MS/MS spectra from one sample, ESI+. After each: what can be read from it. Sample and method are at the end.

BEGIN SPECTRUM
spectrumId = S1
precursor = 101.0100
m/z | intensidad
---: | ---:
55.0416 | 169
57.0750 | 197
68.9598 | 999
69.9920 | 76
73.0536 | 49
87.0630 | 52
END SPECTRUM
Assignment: Likely inorganic or metal-containing ion. This scan alone may not settle the call. Confidence 0.78. Retention time: 1.6 min.

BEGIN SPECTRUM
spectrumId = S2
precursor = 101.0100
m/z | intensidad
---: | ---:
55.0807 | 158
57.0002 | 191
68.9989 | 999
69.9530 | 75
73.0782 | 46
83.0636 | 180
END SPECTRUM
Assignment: Likely inorganic or metal-containing ion. This scan alone may not settle the call. Confidence 0.78. Retention time: 1.6 min.

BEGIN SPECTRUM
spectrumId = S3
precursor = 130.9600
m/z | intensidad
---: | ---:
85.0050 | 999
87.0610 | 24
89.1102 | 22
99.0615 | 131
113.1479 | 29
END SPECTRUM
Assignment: Likely inorganic or metal-containing ion. This scan alone may not settle the call. Confidence 0.78. Retention time: 1.7 min.

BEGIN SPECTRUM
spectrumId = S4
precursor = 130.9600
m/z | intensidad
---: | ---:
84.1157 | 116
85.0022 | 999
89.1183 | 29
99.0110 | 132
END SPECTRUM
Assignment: Likely inorganic or metal-containing ion. This scan alone may not settle the call. Confidence 0.78. Retention time: 1.7 min.

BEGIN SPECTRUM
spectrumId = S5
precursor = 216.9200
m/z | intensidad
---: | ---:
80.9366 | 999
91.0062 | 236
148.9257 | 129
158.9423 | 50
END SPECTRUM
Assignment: Likely inorganic or metal-containing ion. Confidence 0.65. Retention time: 1.7 min.

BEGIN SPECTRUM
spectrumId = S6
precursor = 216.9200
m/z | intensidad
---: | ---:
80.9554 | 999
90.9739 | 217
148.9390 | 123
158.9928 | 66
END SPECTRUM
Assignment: Likely inorganic or metal-containing ion. Confidence 0.65. Retention time: 1.8 min.

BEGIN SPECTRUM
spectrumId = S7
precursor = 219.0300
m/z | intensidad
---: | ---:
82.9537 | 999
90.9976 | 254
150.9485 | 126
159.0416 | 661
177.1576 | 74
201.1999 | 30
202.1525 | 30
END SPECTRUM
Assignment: Likely inorganic or metal-containing ion. This scan alone may not settle the call. Confidence 0.78. Retention time: 1.8 min.

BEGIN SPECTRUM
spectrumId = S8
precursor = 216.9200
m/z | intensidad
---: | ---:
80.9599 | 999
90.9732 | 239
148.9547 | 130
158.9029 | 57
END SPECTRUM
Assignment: Likely inorganic or metal-containing ion. Confidence 0.80. Retention time: 1.8 min.

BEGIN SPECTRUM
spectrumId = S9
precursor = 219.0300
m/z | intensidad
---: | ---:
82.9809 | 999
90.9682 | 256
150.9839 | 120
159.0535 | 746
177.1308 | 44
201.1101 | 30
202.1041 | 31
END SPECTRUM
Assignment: Likely inorganic or metal-containing ion. This scan alone may not settle the call. Confidence 0.78. Retention time: 1.8 min.

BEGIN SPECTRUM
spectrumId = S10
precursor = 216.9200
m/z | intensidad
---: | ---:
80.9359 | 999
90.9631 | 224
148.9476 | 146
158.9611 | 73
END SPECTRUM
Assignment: Likely inorganic or metal-containing ion. This scan alone may not settle the call. Confidence 0.78. Retention time: 1.8 min.

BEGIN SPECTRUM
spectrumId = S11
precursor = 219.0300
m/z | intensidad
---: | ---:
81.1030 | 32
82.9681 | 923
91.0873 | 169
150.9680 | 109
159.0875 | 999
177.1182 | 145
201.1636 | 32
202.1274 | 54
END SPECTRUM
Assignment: Likely inorganic or metal-containing ion. This scan alone may not settle the call. Confidence 0.78. Retention time: 1.8 min.

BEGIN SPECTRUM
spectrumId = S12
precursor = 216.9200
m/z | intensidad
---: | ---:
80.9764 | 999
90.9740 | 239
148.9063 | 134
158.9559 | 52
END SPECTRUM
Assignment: Likely inorganic or metal-containing ion. Confidence 0.80. Retention time: 1.8 min.

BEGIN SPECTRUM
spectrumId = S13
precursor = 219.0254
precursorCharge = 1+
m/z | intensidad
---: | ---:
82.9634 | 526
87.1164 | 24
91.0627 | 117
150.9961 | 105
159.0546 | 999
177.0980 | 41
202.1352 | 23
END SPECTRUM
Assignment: Likely inorganic or metal-containing ion. This scan alone may not settle the call. Confidence 0.78. Retention time: 1.8 min.

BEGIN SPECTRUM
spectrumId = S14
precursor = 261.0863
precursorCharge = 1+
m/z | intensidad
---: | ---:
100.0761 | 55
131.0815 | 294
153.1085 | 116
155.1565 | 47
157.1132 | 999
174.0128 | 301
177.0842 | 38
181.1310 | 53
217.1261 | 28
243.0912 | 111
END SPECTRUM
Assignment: Ion formula C8H18N2NaO4S+; adduct and structure open. This scan alone may not settle the call. Much of the strong signal is not assigned to this ion. Retention time: 1.8 min.

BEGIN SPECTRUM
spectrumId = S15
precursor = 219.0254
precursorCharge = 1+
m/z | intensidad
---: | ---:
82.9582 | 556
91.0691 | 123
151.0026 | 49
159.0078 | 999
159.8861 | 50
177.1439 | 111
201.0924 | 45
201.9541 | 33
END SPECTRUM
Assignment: Likely inorganic or metal-containing ion. This scan alone may not settle the call. Confidence 0.77. Retention time: 1.8 min.

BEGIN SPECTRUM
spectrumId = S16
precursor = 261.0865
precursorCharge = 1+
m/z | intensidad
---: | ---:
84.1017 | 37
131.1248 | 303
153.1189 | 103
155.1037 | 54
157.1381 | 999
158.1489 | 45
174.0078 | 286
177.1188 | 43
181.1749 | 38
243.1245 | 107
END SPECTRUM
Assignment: Ion formula C8H18N2NaO4S+; adduct and structure open. This scan alone may not settle the call. Much of the strong signal is not assigned to this ion. Retention time: 1.8 min.

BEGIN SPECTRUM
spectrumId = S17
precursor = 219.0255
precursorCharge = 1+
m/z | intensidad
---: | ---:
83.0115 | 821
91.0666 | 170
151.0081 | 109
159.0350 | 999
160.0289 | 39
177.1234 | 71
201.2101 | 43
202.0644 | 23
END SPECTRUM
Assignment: Likely inorganic or metal-containing ion. This scan alone may not settle the call. Confidence 0.76. Retention time: 1.9 min.

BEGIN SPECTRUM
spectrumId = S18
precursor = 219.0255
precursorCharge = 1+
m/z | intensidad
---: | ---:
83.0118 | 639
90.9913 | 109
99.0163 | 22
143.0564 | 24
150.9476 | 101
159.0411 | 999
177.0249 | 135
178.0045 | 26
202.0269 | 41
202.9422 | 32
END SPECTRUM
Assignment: Likely inorganic or metal-containing ion. This scan alone may not settle the call. Confidence 0.75. Retention time: 1.9 min.

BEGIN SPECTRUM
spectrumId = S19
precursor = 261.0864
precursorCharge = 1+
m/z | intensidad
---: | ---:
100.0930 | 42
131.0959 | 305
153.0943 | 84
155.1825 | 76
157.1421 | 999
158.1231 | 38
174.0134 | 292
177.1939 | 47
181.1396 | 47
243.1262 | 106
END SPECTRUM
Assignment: Ion formula C8H18N2NaO4S+; adduct and structure open. This scan alone may not settle the call. Much of the strong signal is not assigned to this ion. Retention time: 1.9 min.

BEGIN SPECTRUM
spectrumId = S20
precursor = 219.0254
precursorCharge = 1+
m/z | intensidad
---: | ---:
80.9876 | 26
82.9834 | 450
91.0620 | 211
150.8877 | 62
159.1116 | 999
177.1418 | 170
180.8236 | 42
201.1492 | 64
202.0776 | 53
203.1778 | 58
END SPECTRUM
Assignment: Likely inorganic or metal-containing ion. This scan alone may not settle the call. Confidence 0.78. Retention time: 1.9 min.

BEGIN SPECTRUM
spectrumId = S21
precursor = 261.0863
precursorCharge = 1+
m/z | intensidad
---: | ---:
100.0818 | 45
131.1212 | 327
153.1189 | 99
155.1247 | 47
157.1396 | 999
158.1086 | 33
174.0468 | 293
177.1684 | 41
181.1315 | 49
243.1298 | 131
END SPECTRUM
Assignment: Ion formula C8H18N2NaO4S+; adduct and structure open. This scan alone may not settle the call. Much of the strong signal is not assigned to this ion. Retention time: 1.9 min.

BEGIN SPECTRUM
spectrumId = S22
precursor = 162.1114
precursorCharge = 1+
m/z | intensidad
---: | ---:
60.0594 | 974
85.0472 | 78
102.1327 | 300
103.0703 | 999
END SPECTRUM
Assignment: Tentative composition C7H16NO3+. This scan alone may not settle the call. Much of the strong signal is not assigned to this ion. Retention time: 1.9 min.

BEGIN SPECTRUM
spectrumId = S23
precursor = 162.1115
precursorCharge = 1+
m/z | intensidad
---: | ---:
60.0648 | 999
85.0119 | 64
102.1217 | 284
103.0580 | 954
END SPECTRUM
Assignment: Tentative composition C7H16NO3+. This scan alone may not settle the call. Much of the strong signal is not assigned to this ion. Retention time: 1.9 min.

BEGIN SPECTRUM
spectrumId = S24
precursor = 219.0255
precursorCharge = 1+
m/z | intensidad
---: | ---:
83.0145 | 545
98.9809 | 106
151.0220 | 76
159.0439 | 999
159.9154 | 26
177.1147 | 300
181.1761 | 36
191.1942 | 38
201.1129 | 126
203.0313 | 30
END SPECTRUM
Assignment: Likely inorganic or metal-containing ion. This scan alone may not settle the call. Confidence 0.76. Retention time: 1.9 min.

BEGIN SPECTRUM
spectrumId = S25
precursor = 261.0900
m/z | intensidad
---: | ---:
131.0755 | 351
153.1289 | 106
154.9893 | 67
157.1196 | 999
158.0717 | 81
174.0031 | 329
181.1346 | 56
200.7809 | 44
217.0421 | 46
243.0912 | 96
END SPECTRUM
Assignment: Ion formula C8H18N2NaO4S+; adduct and structure open. This scan alone may not settle the call. Retention time: 1.9 min.

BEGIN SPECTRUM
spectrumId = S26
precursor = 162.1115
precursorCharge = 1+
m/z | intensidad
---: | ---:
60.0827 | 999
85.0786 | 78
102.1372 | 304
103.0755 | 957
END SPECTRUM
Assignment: Tentative composition C7H16NO3+. This scan alone may not settle the call. Much of the strong signal is not assigned to this ion. Retention time: 1.9 min.

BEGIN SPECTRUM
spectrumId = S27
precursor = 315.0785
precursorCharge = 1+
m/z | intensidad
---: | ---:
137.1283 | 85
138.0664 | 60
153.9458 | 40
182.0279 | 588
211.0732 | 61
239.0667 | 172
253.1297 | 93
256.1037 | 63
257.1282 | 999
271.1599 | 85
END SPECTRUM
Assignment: Tentative composition C10H16N2NaO8+. This scan alone may not settle the call. Much of the strong signal is not assigned to this ion. Retention time: 1.9 min.

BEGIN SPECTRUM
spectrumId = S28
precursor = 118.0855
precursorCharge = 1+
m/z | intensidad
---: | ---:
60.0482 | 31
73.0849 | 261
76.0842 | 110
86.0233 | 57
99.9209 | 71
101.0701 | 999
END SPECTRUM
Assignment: Ion formula C5H12NO2+; adduct and structure open. This scan alone may not settle the call. Much of the strong signal is not assigned to this ion. Retention time: 1.9 min.

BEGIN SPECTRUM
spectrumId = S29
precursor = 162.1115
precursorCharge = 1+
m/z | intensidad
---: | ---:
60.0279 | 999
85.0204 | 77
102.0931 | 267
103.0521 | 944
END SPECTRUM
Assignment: Tentative composition C7H16NO3+. This scan alone may not settle the call. Much of the strong signal is not assigned to this ion. Retention time: 1.9 min.

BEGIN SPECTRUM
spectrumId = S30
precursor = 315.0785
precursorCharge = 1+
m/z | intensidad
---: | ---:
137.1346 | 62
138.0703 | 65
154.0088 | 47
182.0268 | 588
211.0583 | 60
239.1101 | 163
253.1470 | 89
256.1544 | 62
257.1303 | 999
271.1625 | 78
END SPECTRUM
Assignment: Tentative composition C10H16N2NaO8+. This scan alone may not settle the call. Much of the strong signal is not assigned to this ion. Retention time: 1.9 min.

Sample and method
Organism or sample type: Homo sapiens
Instrument: LTQ Orbitrap Velos (Thermo Scientific)
Study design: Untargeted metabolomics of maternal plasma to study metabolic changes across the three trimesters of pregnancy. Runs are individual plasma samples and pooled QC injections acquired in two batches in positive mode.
Material: maternal plasma
Study: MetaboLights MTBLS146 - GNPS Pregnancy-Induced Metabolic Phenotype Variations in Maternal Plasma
